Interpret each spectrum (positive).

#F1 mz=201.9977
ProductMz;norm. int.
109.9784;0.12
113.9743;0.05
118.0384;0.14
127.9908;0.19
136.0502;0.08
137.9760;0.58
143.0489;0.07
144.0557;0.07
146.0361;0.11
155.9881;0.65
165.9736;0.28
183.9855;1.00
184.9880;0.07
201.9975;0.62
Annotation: Reads as calcium adduct ion (CaC6H10O3S+). RT = 64 s

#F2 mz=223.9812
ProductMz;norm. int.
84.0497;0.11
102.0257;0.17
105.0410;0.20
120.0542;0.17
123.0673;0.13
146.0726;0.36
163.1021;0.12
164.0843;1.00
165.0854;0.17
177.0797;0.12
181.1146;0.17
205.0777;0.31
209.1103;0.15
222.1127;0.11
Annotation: No annotation. RT = 64 s

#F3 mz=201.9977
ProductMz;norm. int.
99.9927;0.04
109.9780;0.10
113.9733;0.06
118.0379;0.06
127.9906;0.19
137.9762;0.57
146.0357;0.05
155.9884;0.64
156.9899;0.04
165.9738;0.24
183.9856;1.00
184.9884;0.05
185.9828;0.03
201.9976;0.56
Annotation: Reads as calcium adduct ion (CaC6H10O3S+). RT = 66 s

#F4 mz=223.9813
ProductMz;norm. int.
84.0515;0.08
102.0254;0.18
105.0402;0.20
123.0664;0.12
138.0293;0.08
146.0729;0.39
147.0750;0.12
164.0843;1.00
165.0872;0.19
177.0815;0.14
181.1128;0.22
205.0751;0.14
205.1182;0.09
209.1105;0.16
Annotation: No annotation. RT = 66 s

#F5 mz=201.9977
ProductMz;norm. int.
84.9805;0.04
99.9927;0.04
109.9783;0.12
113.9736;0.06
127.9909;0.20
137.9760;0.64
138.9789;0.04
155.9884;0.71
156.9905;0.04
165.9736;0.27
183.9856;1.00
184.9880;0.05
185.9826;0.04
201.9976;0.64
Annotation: Reads as calcium adduct ion (CaC6H10O3S+). RT = 67 s

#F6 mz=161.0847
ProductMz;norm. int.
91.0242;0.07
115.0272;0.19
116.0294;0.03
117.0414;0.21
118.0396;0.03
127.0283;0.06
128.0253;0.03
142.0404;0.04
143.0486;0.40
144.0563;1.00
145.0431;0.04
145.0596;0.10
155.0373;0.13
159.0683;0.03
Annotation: Reads as calcium adduct ion (CaC6H17O2+). RT = 68 s

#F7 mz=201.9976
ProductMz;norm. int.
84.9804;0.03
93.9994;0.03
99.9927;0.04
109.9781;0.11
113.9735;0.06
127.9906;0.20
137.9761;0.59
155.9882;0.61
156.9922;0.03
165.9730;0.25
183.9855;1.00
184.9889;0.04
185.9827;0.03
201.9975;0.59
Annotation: Reads as calcium adduct ion (CaC6H10O3S+). RT = 69 s

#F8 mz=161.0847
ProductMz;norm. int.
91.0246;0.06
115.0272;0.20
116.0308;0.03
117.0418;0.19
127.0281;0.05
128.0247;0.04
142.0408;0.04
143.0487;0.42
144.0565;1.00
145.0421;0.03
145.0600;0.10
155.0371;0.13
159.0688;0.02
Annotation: Reads as calcium adduct ion (CaC6H17O2+). RT = 70 s

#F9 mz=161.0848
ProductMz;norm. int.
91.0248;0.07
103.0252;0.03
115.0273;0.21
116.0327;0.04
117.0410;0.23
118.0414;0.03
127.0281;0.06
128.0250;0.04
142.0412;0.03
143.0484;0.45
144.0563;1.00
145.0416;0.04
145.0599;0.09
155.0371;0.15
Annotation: Reads as calcium adduct ion (CaC6H17O2+). RT = 70 s

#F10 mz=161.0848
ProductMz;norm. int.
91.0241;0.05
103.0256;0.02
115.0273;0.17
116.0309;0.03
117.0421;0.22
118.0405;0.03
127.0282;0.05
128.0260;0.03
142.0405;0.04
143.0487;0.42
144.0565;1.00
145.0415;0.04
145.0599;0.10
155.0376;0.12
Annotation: Reads as calcium adduct ion (CaC6H17O2+). RT = 73 s

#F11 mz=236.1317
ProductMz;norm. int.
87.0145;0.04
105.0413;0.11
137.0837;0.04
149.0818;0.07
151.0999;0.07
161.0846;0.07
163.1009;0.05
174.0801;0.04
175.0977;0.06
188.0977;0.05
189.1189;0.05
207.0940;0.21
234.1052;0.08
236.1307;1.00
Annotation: Unassigned. RT = 73 s

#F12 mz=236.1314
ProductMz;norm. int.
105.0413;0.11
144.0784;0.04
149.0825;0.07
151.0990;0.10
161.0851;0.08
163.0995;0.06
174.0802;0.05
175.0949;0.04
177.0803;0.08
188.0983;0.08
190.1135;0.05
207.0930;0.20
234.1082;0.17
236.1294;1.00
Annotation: No annotation. RT = 76 s

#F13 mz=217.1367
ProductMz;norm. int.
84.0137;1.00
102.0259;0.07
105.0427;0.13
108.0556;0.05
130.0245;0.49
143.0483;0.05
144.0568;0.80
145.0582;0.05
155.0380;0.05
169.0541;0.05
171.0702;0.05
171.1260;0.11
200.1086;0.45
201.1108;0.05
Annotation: Losses from the precursor: NH3 to 200.1086. RT = 79 s

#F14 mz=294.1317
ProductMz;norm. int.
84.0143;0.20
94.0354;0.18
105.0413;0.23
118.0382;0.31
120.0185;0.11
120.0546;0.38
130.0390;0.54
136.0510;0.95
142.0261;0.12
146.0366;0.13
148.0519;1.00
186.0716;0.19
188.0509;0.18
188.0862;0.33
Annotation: Not annotated. RT = 90 s

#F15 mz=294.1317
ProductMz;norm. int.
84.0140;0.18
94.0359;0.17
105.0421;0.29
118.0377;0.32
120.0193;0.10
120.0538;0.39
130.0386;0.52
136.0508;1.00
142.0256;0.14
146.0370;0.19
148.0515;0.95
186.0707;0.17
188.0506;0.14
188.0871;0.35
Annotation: Not annotated. RT = 92 s

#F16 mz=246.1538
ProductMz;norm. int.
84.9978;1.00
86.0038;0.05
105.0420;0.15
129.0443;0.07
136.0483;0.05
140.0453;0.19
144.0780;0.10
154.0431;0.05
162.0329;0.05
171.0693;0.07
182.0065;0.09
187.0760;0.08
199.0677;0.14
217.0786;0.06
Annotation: Unassigned. RT = 94 s

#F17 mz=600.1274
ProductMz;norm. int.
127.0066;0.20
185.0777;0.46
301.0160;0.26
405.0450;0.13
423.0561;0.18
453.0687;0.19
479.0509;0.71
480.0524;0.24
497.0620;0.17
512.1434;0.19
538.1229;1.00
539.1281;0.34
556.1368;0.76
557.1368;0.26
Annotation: Losses from the precursor: CO2 to 556.1368. Tentative formulas, best first: C20H31N3O14PS+ (95% of fragment height). RT = 98 s

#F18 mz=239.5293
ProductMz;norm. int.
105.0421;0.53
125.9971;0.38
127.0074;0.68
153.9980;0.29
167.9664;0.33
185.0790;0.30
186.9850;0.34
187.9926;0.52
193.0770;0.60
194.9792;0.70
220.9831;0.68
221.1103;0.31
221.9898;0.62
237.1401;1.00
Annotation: Unassigned. RT = 99 s

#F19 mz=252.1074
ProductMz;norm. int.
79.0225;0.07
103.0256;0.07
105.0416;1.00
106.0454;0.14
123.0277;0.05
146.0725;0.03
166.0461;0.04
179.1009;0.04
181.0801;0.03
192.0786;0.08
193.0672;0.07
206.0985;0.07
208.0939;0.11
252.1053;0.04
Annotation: Tentative formulas, best first: C9H18NO7+ (34% of fragment height). RT = 102 s

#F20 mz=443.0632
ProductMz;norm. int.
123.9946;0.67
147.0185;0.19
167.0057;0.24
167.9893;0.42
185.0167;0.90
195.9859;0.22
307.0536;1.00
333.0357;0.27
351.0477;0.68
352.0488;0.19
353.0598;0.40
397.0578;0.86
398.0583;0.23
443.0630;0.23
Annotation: Losses from the precursor: CH2O2 to 397.0578. RT = 102 s

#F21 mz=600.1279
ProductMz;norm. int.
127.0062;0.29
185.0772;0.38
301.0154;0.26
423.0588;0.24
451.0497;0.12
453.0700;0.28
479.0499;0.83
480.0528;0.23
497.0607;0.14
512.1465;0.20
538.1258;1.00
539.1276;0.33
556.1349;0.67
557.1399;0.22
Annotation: Losses from the precursor: CO2 to 556.1349. Tentative formulas, best first: C20H31N3O14PS+ (95% of fragment height). RT = 104 s

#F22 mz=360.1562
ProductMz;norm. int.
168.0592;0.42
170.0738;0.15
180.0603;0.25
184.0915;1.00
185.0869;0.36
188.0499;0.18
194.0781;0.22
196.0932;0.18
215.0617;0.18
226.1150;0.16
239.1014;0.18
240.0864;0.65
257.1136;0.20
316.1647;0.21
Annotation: Losses from the precursor: CO2 to 316.1647. RT = 112 s

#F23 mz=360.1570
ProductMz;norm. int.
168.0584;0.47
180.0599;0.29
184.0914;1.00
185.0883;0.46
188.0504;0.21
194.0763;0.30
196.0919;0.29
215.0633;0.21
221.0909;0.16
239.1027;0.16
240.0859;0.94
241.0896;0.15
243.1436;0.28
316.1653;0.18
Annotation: Losses from the precursor: CO2 to 316.1653. RT = 113 s

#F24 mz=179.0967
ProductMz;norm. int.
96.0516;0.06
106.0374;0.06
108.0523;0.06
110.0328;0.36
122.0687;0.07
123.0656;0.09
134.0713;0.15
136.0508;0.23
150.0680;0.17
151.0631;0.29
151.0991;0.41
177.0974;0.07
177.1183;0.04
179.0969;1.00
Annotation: Unknown. RT = 115 s

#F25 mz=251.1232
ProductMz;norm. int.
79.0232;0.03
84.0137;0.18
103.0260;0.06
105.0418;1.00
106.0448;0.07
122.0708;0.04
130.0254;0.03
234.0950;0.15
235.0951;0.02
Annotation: Losses from the precursor: NH3 to 234.0950. Tentative formulas, best first: C9H19N2O6+ (40% of fragment height). RT = 116 s

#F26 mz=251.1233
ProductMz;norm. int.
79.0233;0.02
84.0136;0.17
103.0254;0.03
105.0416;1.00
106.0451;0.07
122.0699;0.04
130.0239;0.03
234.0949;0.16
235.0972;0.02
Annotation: Tentative formulas, best first: C9H19N2O6+ (34% of fragment height). RT = 118 s

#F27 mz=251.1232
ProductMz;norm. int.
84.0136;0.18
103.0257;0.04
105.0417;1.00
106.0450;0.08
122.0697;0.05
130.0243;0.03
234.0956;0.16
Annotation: Losses from the precursor: NH3 to 234.0956. Tentative formulas, best first: C9H19N2O6+ (40% of fragment height). RT = 119 s

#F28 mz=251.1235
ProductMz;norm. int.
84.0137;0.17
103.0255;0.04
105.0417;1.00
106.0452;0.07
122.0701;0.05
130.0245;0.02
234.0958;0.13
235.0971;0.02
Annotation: Losses from the precursor: NH3 to 234.0958. Tentative formulas, best first: C9H19N2O6+ (38% of fragment height). RT = 121 s

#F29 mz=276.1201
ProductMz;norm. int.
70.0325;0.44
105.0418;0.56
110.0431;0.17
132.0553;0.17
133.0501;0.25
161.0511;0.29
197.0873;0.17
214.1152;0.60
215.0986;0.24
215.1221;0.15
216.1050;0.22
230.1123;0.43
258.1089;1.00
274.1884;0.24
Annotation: Losses from the precursor: H2O to 258.1089. By mass alone: 132.0553 C7H6N3+. RT = 127 s

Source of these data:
Sample origin: Xerocomus spadiceus
Acquired on: impact HD
Run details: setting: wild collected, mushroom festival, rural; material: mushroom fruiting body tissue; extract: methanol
Project: Mount Pisgah Mushrooms 2019 Samples
Accession: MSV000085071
